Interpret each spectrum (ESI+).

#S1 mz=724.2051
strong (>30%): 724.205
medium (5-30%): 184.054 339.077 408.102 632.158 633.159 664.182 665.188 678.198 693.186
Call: Losses from the precursor: CH2O2 to 678.198, C2H4O2 to 664.182. No formula scored well. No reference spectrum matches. Observed at 235 s.

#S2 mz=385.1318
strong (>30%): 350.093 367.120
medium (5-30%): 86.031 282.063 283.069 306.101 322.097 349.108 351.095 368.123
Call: Tentative composition C21H22ClN2O3+. Estimated probability 0.59. Observed at 235 s.
Peak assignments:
  m/z 349.108 C21H18ClN2O+ loss of 2 H2O
  m/z 350.093 C21H17ClNO2+ loss of H2O + NH3
  m/z 367.120 C21H20ClN2O2+ loss of H2O

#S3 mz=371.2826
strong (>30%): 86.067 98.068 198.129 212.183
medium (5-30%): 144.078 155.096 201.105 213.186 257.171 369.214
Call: No formula scored well. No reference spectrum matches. Observed at 226 s.

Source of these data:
Source: Cortinarius cinnamomeus
Mass spectrometer: impact HD
Study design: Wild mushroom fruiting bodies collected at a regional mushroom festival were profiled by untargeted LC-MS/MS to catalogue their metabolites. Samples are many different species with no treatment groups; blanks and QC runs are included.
Sample: material: mushroom fruiting body tissue; extract: methanol; setting: wild collected, mushroom festival, rural
Data set: Mount Pisgah Mushrooms 2019 Samples
Accession: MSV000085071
